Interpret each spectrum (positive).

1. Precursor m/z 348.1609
vs > 50 %: m/z 116.072 [C5H10NO2+]; 205.104 [C13H17S+]; 229.122; 233.098; 244.128 [C10H18N3O4+]; 348.161 [precursor]
s 15–50 %: m/z 104.054 [C4H10NS+]; 110.071 [C5H8N3+]; 157.099 [C12H13+]; 183.113 [C9H15N2O2+]; 187.143 [C9H19N2O2+]; 201.121 [C9H17N2O3+]; 206.096 [C7H16N3O2S+]; 217.084; 235.105; 262.135; 341.222; 346.196
Annotation: Tentative composition C14H26N3O5S+. (p = 0.59). Retention time: 1.3 min.
Chance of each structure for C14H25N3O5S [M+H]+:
- 0.14 Thr-Met-Pro, CSCCC(NC(=O)C(N)C(C)O)C(=O)N1CCCC1C(=O)O
- 0.86 something else

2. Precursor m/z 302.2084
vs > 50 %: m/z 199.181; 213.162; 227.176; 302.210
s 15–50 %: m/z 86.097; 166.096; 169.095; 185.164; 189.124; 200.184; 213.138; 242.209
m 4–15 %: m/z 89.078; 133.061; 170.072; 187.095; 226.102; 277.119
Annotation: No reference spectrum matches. No confident formula. Precursor loses C2H5NO2 to 227.176. Small ions: 86.097 C5H12N+. Often a marker: 86.097 (leucine or isoleucine immonium); isomers are possible. Retention time: 1.3 min.

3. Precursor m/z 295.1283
vs > 50 %: m/z 166.085 [C9H12NO2+]; 295.127 [precursor]
s 15–50 %: m/z 120.080 [C8H10N+]; 167.086; 187.109 [C8H15N2O3+]; 232.094 [C13H14NO3+ (loss of CH5NO2)]; 278.097; 293.160
m 4–15 %: m/z 86.096 [C5H12N+]; 90.053 [C3H8NO2+]; 130.052; 130.065 [C9H8N+]; 136.074 [C8H10NO+]; 186.092 [C12H12NO+]; 201.113 [C10H17O4+ (loss of C4H2N2O)]; 220.160; 244.168; 293.107
Annotation: [M+H]+ of C14H18N2O5; best candidate, uncertain: Glutamylphenylalanine, NC(CCC(=O)NC(Cc1ccccc1)C(=O)O)C(=O)O. (p = 0.58). Retention time: 1.4 min.
Chance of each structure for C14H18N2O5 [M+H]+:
- 0.58 Glutamylphenylalanine, NC(CCC(=O)NC(Cc1ccccc1)C(=O)O)C(=O)O
- 0.42 something else

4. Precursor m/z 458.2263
vs > 50 %: m/z 230.113 [C9H16N3O4+]; 244.130
s 15–50 %: m/z 215.139 [C10H19N2O3+]; 229.118 [C10H17N2O4+]; 229.151; 231.122
m 4–15 %: m/z 183.111; 185.164 [C10H21N2O+]; 187.104; 201.125; 211.109; 213.087 [C9H13N2O4+]; 228.133 [C10H18N3O3+]; 230.159 [C9H20N5O2+]; 231.168 [C11H23N2O3+]; 245.118 [C15H17O3+]; 258.144 [C11H20N3O4+]; 456.256
Annotation: Ion C19H32N5O8+, likely [M+H]+ of C19H31N5O8; structure open. (p = 0.77). Retention time: 1.3 min.
Chance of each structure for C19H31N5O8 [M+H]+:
- 0.16 CC(C)C(NC(=O)C(N)CCC(=O)O)C(=O)N1CCCC1C(=O)NC(CC(N)=O)C(=O)O (in silico)
- 0.84 something else

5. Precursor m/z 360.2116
vs > 50 %: m/z 227.175 [C12H23N2O2+]
s 15–50 %: m/z 120.065 [C4H10NO3+]; 129.104 [C6H13N2O+]; 132.103 [C6H14NO2+]; 199.179 [C11H23N2O+]; 203.136 [C9H19N2O3+]; 231.101 [C14H15O3+]; 244.164 [C11H22N3O3+]; 358.208
m 4–15 %: m/z 133.065 [C9H9O+]; 144.103 [C7H14NO2+]; 167.115; 173.090 [C7H13N2O3+]; 213.132; 227.138 [C11H19N2O3+]; 242.187 [C12H24N3O2+]; 330.165 [C14H24N3O6+ (loss of C2H6)]; 341.178
Annotation: Ion C16H30N3O6+, likely [M+H]+ of C16H29N3O6; structure open. A better scan would help confirm this. (p = 0.89). Retention time: 1.2 min.
Chance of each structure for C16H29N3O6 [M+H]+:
- 0.09 Leu-Leu-Asp, CC(C)CC(N)C(=O)NC(CC(C)C)C(=O)NC(CC(=O)O)C(=O)O
- 0.08 Ile-Ile-Asp, CCC(C)C(N)C(=O)NC(C(=O)NC(CC(=O)O)C(=O)O)C(C)CC
- 0.08 Leu-Ile-Asp, CCC(C)C(NC(=O)C(N)CC(C)C)C(=O)NC(CC(=O)O)C(=O)O
- 0.08 Ile-Leu-Asp, CCC(C)C(N)C(=O)NC(CC(C)C)C(=O)NC(CC(=O)O)C(=O)O
- 0.67 something else

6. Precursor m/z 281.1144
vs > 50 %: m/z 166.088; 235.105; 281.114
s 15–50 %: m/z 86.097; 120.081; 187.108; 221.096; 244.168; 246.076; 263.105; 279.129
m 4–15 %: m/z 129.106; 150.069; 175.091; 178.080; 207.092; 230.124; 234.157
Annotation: Tentative composition C13H17N2O5+. Retention time: 1.3 min.

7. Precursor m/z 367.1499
vs > 50 %: m/z 229.097 [C13H13N2O2+]; 349.139 [C17H21N2O6+ (loss of H2O)]; 367.151 [precursor]
s 15–50 %: m/z 178.132; 188.071 [C11H10NO2+]; 251.147; 276.116; 331.134; 332.114 [C17H18NO6+ (loss of H2O + NH3)]; 350.142
m 4–15 %: m/z 102.056 [C4H8NO2+]; 110.071; 120.078; 156.079 [C11H10N+]; 219.100; 230.091; 277.125; 333.113
Annotation: Ion C17H23N2O7+, likely [M+H]+ of C17H22N2O7; structure open. A better scan would help confirm this. (p = 0.92). Retention time: 1.2 min.

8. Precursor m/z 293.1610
vs > 50 %: m/z 293.161
s 15–50 %: m/z 219.160 [C12H19N4+ (loss of C2H2O3)]; 247.155 [C13H19N4O+ (loss of CH2O2)]
m 4–15 %: m/z 221.176 [C12H21N4+ (loss of C2O3)]; 265.167 [C13H21N4O2+ (loss of CO)]; 275.152 [C14H19N4O2+ (loss of H2O)]; 277.119
w ≤ 4 %: m/z 86.096 [C5H12N+]; 95.062 [C5H7N2+]; 120.082 [C8H10N+]; 129.100 [C6H13N2O+]; 177.104 [C10H13N2O+]; 182.074; 215.142; 220.166; 240.136 [C11H18N3O3+ (loss of C3H3N)]; 276.149; 291.158
Annotation: Tentative composition C14H21N4O3+. (p = 0.78). Retention time: 1.2 min.

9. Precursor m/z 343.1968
vs > 50 %: m/z 343.199 [precursor]
s 15–50 %: m/z 171.111 [C8H15N2O2+]; 229.154 [C11H21N2O3+]; 239.142; 244.131 [C10H18N3O4+ (loss of C5H9NO)]; 244.164 [C11H22N3O3+ (loss of C4H5NO2)]; 245.131; 309.150; 326.173 [C15H24N3O5+ (loss of NH3)]; 341.220
m 4–15 %: m/z 110.072 [C5H8N3+]; 173.130 [C8H17N2O2+]; 211.104 [C5H15N4O5+]; 212.100; 230.122; 262.141; 310.144; 325.190 [C15H25N4O4+ (loss of H2O)]
Annotation: Tentative composition C15H27N4O5+. A better scan would help confirm this. (p = 0.70). Retention time: 1.3 min.

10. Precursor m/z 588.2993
vs > 50 %: m/z 187.109 [C8H15N2O3+]; 285.118; 402.199; 588.300 [precursor]
s 15–50 %: m/z 202.083; 286.104; 303.132; 384.191; 403.201
m 4–15 %: m/z 185.057; 188.115; 230.116; 244.106; 244.129; 245.079; 268.097; 357.175; 357.212
Annotation: Tentative composition C24H42N7O10+. (p = 0.78). Retention time: 1.2 min.

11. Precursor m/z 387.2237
vs > 50 %: m/z 203.103 [C8H15N2O4+]
s 15–50 %: m/z 387.225 [precursor]
m 4–15 %: m/z 86.099; 116.067; 157.132 [C8H17N2O+]; 175.106 [C7H15N2O3+]; 187.106 [C8H15N2O3+]; 199.074; 204.109; 209.079; 215.141; 274.117 [C14H16N3O3+]; 369.210 [C17H29N4O5+ (loss of H2O)]; 385.162; 385.225
w ≤ 4 %: m/z 221.101; 337.695; 371.195
Annotation: Ion C17H31N4O6+, likely [M+H]+ of C17H30N4O6; structure open. Likely class: Polypeptides. A better scan would help confirm this. (p = 0.88). Retention time: 1.3 min.

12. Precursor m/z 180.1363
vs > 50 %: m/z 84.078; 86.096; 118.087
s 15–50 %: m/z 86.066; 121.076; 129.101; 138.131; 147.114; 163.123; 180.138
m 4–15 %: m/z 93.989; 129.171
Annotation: Tentative composition C11H18NO+. A better scan would help confirm this. Much of the strong signal is not assigned to this ion. Retention time: 1.3 min.

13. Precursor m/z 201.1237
vs > 50 %: m/z 201.125 [precursor]
s 15–50 %: m/z 173.129 [C8H17N2O2+ (loss of CO)]
m 4–15 %: m/z 155.085; 171.111 [C8H15N2O2+ (loss of CH2O)]
w ≤ 4 %: m/z 99.059; 111.104; 120.084; 131.119 [C6H15N2O+ (loss of C3H2O2)]; 132.094; 138.093; 183.089; 184.004
Annotation: Ion C9H17N2O3+, likely [M+H]+ of C9H16N2O3; structure open. A better scan would help confirm this. (p = 0.90). Retention time: 1.3 min.
Chance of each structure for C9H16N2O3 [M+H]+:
- 0.29 CC(C)CC1N=C(O)C(CO)N=C1O
- 0.14 Cyclo-(Ile-Ser), CCC(C)C1NC(=O)C(CO)NC1=O
- 0.05 1,3-diethyl-6-(hydroxymethyl)piperazine-2,5-dione, CCC1NC(=O)C(CO)N(CC)C1=O
- 0.52 something else

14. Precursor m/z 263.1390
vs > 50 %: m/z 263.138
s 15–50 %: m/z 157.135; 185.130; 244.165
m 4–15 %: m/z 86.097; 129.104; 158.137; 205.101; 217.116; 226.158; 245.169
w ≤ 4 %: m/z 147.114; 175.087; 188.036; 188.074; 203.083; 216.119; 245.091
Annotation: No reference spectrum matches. No confident formula. Small ions: 129.104 C6H13N2O+, 86.097 C5H12N+. Often a marker: 86.097 (leucine or isoleucine immonium); isomers are possible. Retention time: 1.4 min.

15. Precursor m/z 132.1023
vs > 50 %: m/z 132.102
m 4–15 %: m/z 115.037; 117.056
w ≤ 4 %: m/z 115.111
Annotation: Tentative composition C6H14NO2+. Retention time: 1.2 min.

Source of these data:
Organism or sample type: Staphylococcus hominis
MS platform: maXis
Preparation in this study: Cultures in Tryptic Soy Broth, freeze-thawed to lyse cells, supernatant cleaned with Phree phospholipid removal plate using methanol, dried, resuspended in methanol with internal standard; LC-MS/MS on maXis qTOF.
Sample: medium: Tryptic Soy Broth; extract: methanol; setting: healthy human skin isolate; material: bacterial culture supernatant extract
Data set: Staphylococcus healthy skin isolates
